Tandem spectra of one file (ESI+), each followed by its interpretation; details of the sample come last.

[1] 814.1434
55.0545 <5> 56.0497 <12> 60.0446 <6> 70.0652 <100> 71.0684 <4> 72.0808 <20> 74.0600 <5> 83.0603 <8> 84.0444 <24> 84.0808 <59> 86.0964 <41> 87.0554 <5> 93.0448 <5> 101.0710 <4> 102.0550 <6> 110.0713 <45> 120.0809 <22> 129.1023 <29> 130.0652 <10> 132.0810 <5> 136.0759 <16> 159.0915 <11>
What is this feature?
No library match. No confident formula. By mass alone: 159.0915 C10H11N2+, 136.0759 C8H10NO+, 130.0652 C9H8N+, 110.0713 C5H8N3+, 102.0550 C4H8NO2+, 93.0448 C5H5N2+, 87.0554 C3H7N2O+, 86.0964 C5H12N+, 84.0808 C5H10N+, 84.0444 C4H6NO+, 83.0603 C4H7N2+, 72.0808 C4H10N+, 70.0652 C4H8N+, 60.0446 C2H6NO+, 56.0497 C3H6N+. Observed at 291 s.

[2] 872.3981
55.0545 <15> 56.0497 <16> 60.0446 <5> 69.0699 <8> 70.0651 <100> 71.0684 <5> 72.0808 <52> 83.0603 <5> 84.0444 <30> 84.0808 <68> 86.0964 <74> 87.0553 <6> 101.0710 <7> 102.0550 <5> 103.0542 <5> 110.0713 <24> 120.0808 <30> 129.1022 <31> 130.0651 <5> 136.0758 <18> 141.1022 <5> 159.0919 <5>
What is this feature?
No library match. No confident formula. By mass alone: 159.0919 C10H11N2+, 141.1022 C7H13N2O+, 136.0758 C8H10NO+, 130.0651 C9H8N+, 110.0713 C5H8N3+, 102.0550 C4H8NO2+, 101.0710 C4H9N2O+, 87.0553 C3H7N2O+, 86.0964 C5H12N+, 84.0808 C5H10N+, 84.0444 C4H6NO+, 83.0603 C4H7N2+, 72.0808 C4H10N+, 70.0651 C4H8N+, 69.0699 C5H9+, 60.0446 C2H6NO+, 56.0497 C3H6N+, 55.0545 C4H7+. Observed at 291 s.

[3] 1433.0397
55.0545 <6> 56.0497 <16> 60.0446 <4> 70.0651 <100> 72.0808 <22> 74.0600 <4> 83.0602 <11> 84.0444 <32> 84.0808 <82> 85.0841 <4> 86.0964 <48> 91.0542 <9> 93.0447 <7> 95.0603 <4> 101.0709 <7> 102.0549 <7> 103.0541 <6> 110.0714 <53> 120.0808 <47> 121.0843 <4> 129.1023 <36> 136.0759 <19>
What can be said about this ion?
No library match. No confident formula. By mass alone: 136.0759 C8H10NO+, 110.0714 C5H8N3+, 103.0541 C8H7+, 102.0549 C4H8NO2+, 101.0709 C4H9N2O+, 93.0447 C5H5N2+, 91.0542 C7H7+, 86.0964 C5H12N+, 84.0808 C5H10N+, 84.0444 C4H6NO+, 83.0602 C4H7N2+, 72.0808 C4H10N+, 70.0651 C4H8N+, 56.0497 C3H6N+, 55.0545 C4H7+. Observed at 292 s.

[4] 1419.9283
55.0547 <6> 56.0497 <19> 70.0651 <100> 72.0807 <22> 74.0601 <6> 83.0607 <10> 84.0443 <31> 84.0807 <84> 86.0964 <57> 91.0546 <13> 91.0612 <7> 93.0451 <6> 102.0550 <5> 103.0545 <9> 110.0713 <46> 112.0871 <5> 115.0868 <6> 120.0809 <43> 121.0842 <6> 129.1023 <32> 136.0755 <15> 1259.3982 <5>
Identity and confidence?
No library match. No confident formula. By mass alone: 136.0755 C8H10NO+, 115.0868 C5H11N2O+, 110.0713 C5H8N3+, 103.0545 C8H7+, 102.0550 C4H8NO2+, 93.0451 C5H5N2+, 91.0546 C7H7+, 86.0964 C5H12N+, 84.0807 C5H10N+, 84.0443 C4H6NO+, 83.0607 C4H7N2+, 74.0601 C3H8NO+, 72.0807 C4H10N+, 70.0651 C4H8N+, 56.0497 C3H6N+, 55.0547 C4H7+. Observed at 292 s.

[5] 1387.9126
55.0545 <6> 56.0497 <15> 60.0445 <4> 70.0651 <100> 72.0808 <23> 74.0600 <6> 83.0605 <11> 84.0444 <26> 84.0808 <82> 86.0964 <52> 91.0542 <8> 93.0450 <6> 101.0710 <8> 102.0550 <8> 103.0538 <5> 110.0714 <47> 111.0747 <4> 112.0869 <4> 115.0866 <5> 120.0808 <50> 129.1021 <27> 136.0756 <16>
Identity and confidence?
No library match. No confident formula. By mass alone: 136.0756 C8H10NO+, 110.0714 C5H8N3+, 103.0538 C8H7+, 102.0550 C4H8NO2+, 101.0710 C4H9N2O+, 93.0450 C5H5N2+, 91.0542 C7H7+, 86.0964 C5H12N+, 84.0808 C5H10N+, 84.0444 C4H6NO+, 83.0605 C4H7N2+, 74.0600 C3H8NO+, 72.0808 C4H10N+, 70.0651 C4H8N+, 56.0497 C3H6N+, 55.0545 C4H7+. Observed at 292 s.

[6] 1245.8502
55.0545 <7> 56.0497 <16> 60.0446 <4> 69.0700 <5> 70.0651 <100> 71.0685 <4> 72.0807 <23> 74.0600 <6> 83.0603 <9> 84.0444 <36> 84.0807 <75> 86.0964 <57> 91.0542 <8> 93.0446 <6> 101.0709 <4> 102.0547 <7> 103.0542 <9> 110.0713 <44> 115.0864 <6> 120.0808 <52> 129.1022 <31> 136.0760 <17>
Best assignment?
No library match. No confident formula. By mass alone: 136.0760 C8H10NO+, 115.0864 C5H11N2O+, 110.0713 C5H8N3+, 103.0542 C8H7+, 102.0547 C4H8NO2+, 93.0446 C5H5N2+, 91.0542 C7H7+, 86.0964 C5H12N+, 84.0807 C5H10N+, 84.0444 C4H6NO+, 83.0603 C4H7N2+, 74.0600 C3H8NO+, 72.0807 C4H10N+, 70.0651 C4H8N+, 69.0700 C5H9+, 56.0497 C3H6N+, 55.0545 C4H7+. Observed at 293 s.

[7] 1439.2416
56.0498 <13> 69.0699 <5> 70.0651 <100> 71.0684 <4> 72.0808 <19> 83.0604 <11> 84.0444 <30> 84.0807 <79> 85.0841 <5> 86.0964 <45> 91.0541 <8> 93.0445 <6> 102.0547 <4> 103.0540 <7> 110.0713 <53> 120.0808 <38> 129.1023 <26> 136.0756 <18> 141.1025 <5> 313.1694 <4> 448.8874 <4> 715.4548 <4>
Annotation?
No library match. No confident formula. By mass alone: 136.0756 C8H10NO+, 110.0713 C5H8N3+, 103.0540 C8H7+, 93.0445 C5H5N2+, 91.0541 C7H7+, 86.0964 C5H12N+, 84.0807 C5H10N+, 84.0444 C4H6NO+, 83.0604 C4H7N2+, 72.0808 C4H10N+, 70.0651 C4H8N+, 56.0498 C3H6N+. Observed at 293 s.

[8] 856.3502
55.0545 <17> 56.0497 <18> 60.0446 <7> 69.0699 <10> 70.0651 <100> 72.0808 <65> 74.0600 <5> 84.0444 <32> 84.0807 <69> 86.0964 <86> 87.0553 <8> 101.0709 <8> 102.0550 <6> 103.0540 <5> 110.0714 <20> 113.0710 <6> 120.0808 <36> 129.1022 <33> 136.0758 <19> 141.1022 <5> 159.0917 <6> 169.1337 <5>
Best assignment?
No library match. No confident formula. By mass alone: 169.1337 C9H17N2O+, 159.0917 C10H11N2+, 141.1022 C7H13N2O+, 136.0758 C8H10NO+, 113.0710 C5H9N2O+, 110.0714 C5H8N3+, 103.0540 C8H7+, 102.0550 C4H8NO2+, 101.0709 C4H9N2O+, 87.0553 C3H7N2O+, 86.0964 C5H12N+, 84.0807 C5H10N+, 84.0444 C4H6NO+, 74.0600 C3H8NO+, 72.0808 C4H10N+, 70.0651 C4H8N+, 69.0699 C5H9+, 60.0446 C2H6NO+, 56.0497 C3H6N+, 55.0545 C4H7+. Observed at 293 s.

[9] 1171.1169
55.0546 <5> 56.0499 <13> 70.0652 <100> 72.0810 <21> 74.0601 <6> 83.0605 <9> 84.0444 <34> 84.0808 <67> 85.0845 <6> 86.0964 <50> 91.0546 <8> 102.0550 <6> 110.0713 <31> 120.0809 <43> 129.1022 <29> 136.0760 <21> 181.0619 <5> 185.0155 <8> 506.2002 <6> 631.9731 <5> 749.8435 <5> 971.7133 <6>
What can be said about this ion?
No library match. No confident formula. By mass alone: 136.0760 C8H10NO+, 110.0713 C5H8N3+, 102.0550 C4H8NO2+, 91.0546 C7H7+, 86.0964 C5H12N+, 84.0808 C5H10N+, 84.0444 C4H6NO+, 83.0605 C4H7N2+, 74.0601 C3H8NO+, 72.0810 C4H10N+, 70.0652 C4H8N+, 56.0499 C3H6N+. Observed at 293 s.

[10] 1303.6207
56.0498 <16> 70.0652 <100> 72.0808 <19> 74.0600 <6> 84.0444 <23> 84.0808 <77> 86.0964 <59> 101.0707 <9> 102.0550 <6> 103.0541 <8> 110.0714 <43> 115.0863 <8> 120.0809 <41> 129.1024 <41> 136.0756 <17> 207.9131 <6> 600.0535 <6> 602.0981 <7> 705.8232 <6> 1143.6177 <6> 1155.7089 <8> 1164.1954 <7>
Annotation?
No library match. No confident formula. By mass alone: 136.0756 C8H10NO+, 115.0863 C5H11N2O+, 110.0714 C5H8N3+, 103.0541 C8H7+, 102.0550 C4H8NO2+, 101.0707 C4H9N2O+, 86.0964 C5H12N+, 84.0808 C5H10N+, 84.0444 C4H6NO+, 74.0600 C3H8NO+, 72.0808 C4H10N+, 70.0652 C4H8N+, 56.0498 C3H6N+. Observed at 294 s.

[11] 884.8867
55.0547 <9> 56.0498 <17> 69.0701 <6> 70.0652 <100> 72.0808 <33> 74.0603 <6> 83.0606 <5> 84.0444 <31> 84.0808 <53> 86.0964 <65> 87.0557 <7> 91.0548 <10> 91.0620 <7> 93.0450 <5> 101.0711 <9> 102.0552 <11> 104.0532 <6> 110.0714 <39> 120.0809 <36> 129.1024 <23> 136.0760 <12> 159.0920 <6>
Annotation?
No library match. No confident formula. By mass alone: 159.0920 C10H11N2+, 136.0760 C8H10NO+, 110.0714 C5H8N3+, 102.0552 C4H8NO2+, 101.0711 C4H9N2O+, 93.0450 C5H5N2+, 91.0548 C7H7+, 87.0557 C3H7N2O+, 86.0964 C5H12N+, 84.0808 C5H10N+, 84.0444 C4H6NO+, 83.0606 C4H7N2+, 74.0603 C3H8NO+, 72.0808 C4H10N+, 70.0652 C4H8N+, 69.0701 C5H9+, 56.0498 C3H6N+, 55.0547 C4H7+. Observed at 294 s.

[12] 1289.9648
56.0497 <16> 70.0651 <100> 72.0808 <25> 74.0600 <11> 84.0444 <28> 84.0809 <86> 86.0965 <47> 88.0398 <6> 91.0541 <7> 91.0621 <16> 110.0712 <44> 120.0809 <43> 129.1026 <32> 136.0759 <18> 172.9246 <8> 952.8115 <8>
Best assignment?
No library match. No confident formula. By mass alone: 136.0759 C8H10NO+, 110.0712 C5H8N3+, 91.0541 C7H7+, 88.0398 C3H6NO2+, 86.0965 C5H12N+, 84.0809 C5H10N+, 84.0444 C4H6NO+, 74.0600 C3H8NO+, 72.0808 C4H10N+, 70.0651 C4H8N+, 56.0497 C3H6N+. Observed at 294 s.

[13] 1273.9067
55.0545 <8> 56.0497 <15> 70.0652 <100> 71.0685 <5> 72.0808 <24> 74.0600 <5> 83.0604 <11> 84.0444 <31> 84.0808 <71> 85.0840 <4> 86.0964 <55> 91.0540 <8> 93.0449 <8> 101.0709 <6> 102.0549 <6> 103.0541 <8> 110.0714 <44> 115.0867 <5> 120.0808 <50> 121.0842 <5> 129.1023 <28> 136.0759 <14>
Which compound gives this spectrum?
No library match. No confident formula. By mass alone: 136.0759 C8H10NO+, 115.0867 C5H11N2O+, 110.0714 C5H8N3+, 103.0541 C8H7+, 102.0549 C4H8NO2+, 101.0709 C4H9N2O+, 93.0449 C5H5N2+, 91.0540 C7H7+, 86.0964 C5H12N+, 84.0808 C5H10N+, 84.0444 C4H6NO+, 83.0604 C4H7N2+, 74.0600 C3H8NO+, 72.0808 C4H10N+, 70.0652 C4H8N+, 56.0497 C3H6N+, 55.0545 C4H7+. Observed at 294 s.

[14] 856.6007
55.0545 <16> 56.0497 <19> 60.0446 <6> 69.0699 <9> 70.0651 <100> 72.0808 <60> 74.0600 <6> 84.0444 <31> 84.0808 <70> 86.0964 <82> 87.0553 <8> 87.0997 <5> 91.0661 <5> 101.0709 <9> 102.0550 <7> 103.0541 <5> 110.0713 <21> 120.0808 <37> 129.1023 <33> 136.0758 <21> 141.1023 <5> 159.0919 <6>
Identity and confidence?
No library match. No confident formula. By mass alone: 159.0919 C10H11N2+, 136.0758 C8H10NO+, 110.0713 C5H8N3+, 103.0541 C8H7+, 102.0550 C4H8NO2+, 101.0709 C4H9N2O+, 87.0553 C3H7N2O+, 86.0964 C5H12N+, 84.0808 C5H10N+, 84.0444 C4H6NO+, 74.0600 C3H8NO+, 72.0808 C4H10N+, 70.0651 C4H8N+, 69.0699 C5H9+, 60.0446 C2H6NO+, 56.0497 C3H6N+, 55.0545 C4H7+. Observed at 294 s.

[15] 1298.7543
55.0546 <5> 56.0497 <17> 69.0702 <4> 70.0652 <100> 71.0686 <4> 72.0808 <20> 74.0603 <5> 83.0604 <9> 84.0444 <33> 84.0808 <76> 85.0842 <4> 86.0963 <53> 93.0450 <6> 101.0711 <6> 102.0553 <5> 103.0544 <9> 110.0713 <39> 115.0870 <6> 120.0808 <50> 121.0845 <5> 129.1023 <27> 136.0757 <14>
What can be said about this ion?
Tentative composition C66H100N13O14+. Another ion of the same compound would help confirm this. Observed at 294 s.
Annotated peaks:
  136.0757 C8H10NO+
  115.0870 C5H11N2O+
  110.0713 C5H8N3+
  103.0544 C8H7+
  102.0553 C4H8NO2+
  101.0711 C4H9N2O+
  93.0450 C5H5N2+
  86.0963 C5H12N+
  84.0808 C5H10N+
  84.0444 C4H6NO+
  83.0604 C4H7N2+
  74.0603 C3H8NO+
  72.0808 C4H10N+
  70.0652 C4H8N+
  69.0702 C5H9+
  56.0497 C3H6N+
  55.0546 C4H7+

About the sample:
Sample origin: Mus musculus
Instrument: Q Exactive
Preparation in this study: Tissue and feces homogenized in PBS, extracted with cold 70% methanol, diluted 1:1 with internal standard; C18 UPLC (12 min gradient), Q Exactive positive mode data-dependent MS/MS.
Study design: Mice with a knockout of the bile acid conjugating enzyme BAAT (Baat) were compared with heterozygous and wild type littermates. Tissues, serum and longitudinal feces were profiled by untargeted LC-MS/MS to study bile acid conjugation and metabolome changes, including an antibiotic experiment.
Extract: 70% methanol
Material: liver
Title: BAAT knockout mouse metabolome
Keywords: Mouse, bile acid, BAAT
